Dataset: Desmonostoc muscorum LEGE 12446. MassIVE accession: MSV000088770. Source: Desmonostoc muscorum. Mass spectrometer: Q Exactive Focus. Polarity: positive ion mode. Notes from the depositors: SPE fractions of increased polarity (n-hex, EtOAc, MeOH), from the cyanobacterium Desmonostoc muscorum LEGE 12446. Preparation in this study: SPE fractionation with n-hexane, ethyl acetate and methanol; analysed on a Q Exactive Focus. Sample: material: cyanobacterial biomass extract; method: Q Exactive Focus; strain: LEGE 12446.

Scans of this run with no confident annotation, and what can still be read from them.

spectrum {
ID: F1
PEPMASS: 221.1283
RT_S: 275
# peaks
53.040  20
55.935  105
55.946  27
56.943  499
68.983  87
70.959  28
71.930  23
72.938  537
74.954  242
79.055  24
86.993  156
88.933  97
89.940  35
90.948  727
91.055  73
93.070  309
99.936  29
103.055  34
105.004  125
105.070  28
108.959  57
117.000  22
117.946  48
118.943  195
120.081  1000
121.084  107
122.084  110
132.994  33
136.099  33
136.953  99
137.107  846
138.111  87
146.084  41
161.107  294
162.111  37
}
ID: [M+H]+ of C12H16N2O2; a weak lead is N-(2-acetamido-4,5-dimethylphenyl)acetamide, CC(=O)Nc1cc(C)c(C)cc1NC(C)=O or something close to it. Some main peaks are unassigned, so the spectrum may be mixed.

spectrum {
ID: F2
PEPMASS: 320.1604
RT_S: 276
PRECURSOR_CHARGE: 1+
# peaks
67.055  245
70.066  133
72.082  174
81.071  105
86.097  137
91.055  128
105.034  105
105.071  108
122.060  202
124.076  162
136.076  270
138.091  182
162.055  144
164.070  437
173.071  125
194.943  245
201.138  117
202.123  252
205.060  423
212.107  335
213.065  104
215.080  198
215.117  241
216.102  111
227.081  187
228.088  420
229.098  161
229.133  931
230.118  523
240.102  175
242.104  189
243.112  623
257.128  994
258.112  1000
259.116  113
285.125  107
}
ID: Best ion formula, uncertain: C16H22N3O4+.

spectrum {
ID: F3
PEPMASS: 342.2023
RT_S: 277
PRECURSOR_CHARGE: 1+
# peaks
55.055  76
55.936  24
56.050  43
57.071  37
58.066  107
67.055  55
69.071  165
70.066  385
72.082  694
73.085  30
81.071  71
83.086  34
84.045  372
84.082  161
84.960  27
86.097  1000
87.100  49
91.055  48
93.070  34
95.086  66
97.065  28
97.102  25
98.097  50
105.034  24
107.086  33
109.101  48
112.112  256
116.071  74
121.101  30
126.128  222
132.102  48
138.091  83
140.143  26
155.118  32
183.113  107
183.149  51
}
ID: Best ion formula, uncertain: C16H28N3O5+. The call may need more than this one scan. (p = 0.52).
Peaks:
138.091 C8H12NO+
132.102 C6H14NO2+
126.128 C8H16N+
116.071 C5H10NO2+
112.112 C7H14N+
109.101 C8H13+
98.097 C6H12N+
95.086 C7H11+
91.055 C7H7+
86.097 C5H12N+
84.082 C5H10N+
84.045 C4H6NO+
81.071 C6H9+
72.082 C4H10N+
70.066 C4H8N+
69.071 C5H9+
67.055 C5H7+
58.066 C3H8N+
56.050 C3H6N+
55.055 C4H7+

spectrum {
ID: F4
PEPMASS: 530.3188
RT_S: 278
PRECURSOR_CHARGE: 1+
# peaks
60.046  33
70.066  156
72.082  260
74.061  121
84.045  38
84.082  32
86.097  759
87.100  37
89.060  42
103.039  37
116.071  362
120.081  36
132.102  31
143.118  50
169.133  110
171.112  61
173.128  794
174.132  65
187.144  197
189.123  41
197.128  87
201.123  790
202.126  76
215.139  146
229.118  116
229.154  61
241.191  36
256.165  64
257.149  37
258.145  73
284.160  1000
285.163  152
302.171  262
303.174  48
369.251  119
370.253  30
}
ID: Fragments with one fitting formula: 116.071 C5H10NO2+, 86.097 C5H12N+, 74.061 C3H8NO+, 72.082 C4H10N+, 70.066 C4H8N+. Possible markers: 86.097 (leucine or isoleucine immonium), 70.066 (proline immonium).

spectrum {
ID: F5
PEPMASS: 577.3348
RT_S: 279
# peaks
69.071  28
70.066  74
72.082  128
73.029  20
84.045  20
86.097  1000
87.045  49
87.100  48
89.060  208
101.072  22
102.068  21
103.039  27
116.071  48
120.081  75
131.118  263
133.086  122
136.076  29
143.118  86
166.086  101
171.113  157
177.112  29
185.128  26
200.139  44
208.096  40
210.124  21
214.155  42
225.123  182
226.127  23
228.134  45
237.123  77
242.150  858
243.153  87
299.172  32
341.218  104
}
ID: Best ion formula, uncertain: C28H45N6O7+. The call may need more than this one scan. (p = 0.69).
Peaks:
242.150 C9H18N6O2+•
225.123 C9H15N5O2+•
166.086 C7H10N4O+•
143.118 C7H15N2O+
131.118 C6H15N2O+
120.081 C8H10N+
116.071 C5H10NO2+
87.045 C4H7O2+
86.097 C5H12N+
72.082 C4H10N+
70.066 C4H8N+
Candidates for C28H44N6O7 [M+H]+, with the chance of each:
CC(N)C(=O)N1CCCC1C(=O)N1CCCC1C(=O)NC(C(=O)N1CCCC1C(=O)N1CCCC1C(=O)O)C(C)C (in silico) 0.12
none of these 0.88

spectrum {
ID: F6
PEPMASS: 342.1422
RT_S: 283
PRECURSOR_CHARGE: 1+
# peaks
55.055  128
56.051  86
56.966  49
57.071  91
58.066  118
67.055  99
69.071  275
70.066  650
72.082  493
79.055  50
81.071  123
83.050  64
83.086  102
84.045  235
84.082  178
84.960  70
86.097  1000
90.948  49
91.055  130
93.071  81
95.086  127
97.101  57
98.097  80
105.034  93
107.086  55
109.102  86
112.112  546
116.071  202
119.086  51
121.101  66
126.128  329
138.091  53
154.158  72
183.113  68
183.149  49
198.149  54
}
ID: Fragments with one fitting formula: 121.101 C9H13+, 119.086 C9H11+, 116.071 C5H10NO2+, 112.112 C7H14N+, 109.102 C8H13+, 107.086 C8H11+, 98.097 C6H12N+, 97.101 C7H13+, 95.086 C7H11+, 93.071 C7H9+, 91.055 C7H7+, 86.097 C5H12N+, 84.082 C5H10N+, 84.045 C4H6NO+, 83.086 C6H11+, 83.050 C5H7O+, 81.071 C6H9+, 79.055 C6H7+, 72.082 C4H10N+, 70.066 C4H8N+, 67.055 C5H7+. Possible markers: 86.097 (leucine or isoleucine immonium), 84.082 (lysine or pipecolate immonium), 84.045 (glutamate or glutamine fragment).

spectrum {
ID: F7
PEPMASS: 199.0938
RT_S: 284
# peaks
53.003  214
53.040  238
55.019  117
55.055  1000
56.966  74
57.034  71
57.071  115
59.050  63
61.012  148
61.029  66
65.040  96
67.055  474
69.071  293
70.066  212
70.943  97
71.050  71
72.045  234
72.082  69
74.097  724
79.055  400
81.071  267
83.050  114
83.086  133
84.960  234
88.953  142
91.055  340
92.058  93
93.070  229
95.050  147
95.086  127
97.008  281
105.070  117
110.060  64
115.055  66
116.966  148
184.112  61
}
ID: Fragments with one fitting formula: 83.086 C6H11+, 71.050 C4H7O+, 69.071 C5H9+.

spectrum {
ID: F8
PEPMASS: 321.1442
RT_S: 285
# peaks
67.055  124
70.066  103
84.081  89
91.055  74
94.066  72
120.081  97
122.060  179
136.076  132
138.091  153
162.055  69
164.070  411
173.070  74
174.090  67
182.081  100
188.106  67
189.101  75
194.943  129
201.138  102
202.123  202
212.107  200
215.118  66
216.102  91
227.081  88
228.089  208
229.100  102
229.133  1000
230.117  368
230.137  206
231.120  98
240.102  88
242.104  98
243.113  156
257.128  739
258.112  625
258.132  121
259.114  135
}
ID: Best ion formula, uncertain: C16H21N2O5+. The call may need more than this one scan.

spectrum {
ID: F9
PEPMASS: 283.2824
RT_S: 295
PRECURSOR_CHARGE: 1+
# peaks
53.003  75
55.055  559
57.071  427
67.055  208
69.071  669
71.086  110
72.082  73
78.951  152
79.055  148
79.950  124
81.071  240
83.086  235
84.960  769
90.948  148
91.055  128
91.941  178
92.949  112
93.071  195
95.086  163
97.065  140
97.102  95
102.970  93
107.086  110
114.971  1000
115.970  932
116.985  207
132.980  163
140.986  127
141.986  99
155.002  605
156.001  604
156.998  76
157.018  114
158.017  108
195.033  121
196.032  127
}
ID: Fragments with one fitting formula: 83.086 C6H11+, 81.071 C6H9+, 79.055 C6H7+, 72.082 C4H10N+, 71.086 C5H11+, 69.071 C5H9+, 67.055 C5H7+.

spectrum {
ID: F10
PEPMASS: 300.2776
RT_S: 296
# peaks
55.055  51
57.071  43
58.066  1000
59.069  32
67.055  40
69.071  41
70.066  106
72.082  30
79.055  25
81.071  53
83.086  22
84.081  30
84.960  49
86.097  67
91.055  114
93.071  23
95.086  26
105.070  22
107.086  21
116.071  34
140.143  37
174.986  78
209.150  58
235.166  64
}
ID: Fragments with one fitting formula: 91.055 C7H7+, 86.097 C5H12N+, 81.071 C6H9+, 70.066 C4H8N+.

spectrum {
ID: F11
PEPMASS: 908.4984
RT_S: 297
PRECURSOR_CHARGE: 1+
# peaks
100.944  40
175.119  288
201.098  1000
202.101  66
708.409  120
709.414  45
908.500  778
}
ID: Best ion formula, uncertain: C44H66N11O10+. (p = 0.59).
Peaks:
908.500 C44H66N11O10+ precursor
708.409 C32H54N9O9+

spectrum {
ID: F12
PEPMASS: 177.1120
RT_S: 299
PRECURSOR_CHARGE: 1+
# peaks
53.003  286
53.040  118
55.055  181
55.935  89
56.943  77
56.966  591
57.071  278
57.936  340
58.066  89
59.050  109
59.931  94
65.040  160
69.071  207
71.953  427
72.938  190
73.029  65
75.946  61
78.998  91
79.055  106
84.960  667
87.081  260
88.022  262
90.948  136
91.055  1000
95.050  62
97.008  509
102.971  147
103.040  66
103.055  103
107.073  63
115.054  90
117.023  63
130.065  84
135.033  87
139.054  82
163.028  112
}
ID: C8H17O4+; most likely C8H16O4 as [M+H]+. No structure assigned. Some main peaks are unassigned, so the spectrum may be mixed.

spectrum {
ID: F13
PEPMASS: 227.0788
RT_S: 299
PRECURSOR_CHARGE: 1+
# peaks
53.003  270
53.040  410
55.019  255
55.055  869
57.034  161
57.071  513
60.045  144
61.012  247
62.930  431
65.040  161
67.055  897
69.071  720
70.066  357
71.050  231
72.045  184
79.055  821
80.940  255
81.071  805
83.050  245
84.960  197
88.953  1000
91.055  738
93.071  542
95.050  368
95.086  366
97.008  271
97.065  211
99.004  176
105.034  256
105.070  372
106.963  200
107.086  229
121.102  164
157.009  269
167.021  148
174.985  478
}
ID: Fragments with one fitting formula: 107.086 C8H11+, 105.070 C8H9+, 97.065 C6H9O+, 95.086 C7H11+, 95.050 C6H7O+, 93.071 C7H9+, 91.055 C7H7+, 83.050 C5H7O+, 81.071 C6H9+, 79.055 C6H7+, 72.045 C3H6NO+, 71.050 C4H7O+, 70.066 C4H8N+, 69.071 C5H9+, 67.055 C5H7+. Possible markers: 91.055 (benzyl or tropylium), 70.066 (proline immonium).

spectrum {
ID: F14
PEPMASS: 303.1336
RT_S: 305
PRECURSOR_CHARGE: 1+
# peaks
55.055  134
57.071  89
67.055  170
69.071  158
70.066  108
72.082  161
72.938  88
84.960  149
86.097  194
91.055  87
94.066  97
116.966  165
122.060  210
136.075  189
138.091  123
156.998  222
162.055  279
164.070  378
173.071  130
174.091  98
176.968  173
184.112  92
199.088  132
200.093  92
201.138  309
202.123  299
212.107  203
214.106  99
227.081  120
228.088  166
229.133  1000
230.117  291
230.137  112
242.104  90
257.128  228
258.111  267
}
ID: Best ion formula, uncertain: C16H19N2O4+.

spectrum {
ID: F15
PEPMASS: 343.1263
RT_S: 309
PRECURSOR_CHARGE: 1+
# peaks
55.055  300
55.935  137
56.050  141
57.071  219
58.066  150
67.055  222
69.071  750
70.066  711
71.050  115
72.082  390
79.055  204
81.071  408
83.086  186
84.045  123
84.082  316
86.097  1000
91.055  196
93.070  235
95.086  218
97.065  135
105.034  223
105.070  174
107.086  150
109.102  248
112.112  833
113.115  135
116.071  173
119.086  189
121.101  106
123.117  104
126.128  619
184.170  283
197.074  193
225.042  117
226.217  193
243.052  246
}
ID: Fragments with one fitting formula: 119.086 C9H11+, 116.071 C5H10NO2+, 112.112 C7H14N+, 109.102 C8H13+, 107.086 C8H11+, 105.070 C8H9+, 97.065 C6H9O+, 95.086 C7H11+, 93.070 C7H9+, 91.055 C7H7+, 86.097 C5H12N+, 84.082 C5H10N+, 84.045 C4H6NO+, 83.086 C6H11+, 81.071 C6H9+, 79.055 C6H7+, 72.082 C4H10N+, 71.050 C4H7O+, 70.066 C4H8N+, 69.071 C5H9+, 67.055 C5H7+. Possible markers: 91.055 (benzyl or tropylium), 86.097 (leucine or isoleucine immonium), 84.082 (lysine or pipecolate immonium).

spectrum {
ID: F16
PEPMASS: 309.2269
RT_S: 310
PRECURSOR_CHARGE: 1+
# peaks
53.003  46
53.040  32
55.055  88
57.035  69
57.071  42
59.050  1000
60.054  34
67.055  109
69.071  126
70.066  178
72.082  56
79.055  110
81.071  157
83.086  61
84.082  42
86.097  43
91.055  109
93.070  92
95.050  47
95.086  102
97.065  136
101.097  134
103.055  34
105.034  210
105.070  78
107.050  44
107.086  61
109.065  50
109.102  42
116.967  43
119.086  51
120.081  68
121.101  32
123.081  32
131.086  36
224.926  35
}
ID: Fragments with one fitting formula: 120.081 C8H10N+, 107.086 C8H11+, 105.070 C8H9+, 101.097 C6H13O+, 97.065 C6H9O+, 95.086 C7H11+, 93.070 C7H9+, 91.055 C7H7+, 83.086 C6H11+, 81.071 C6H9+, 79.055 C6H7+, 72.082 C4H10N+, 70.066 C4H8N+. Possible markers: 70.066 (proline immonium).
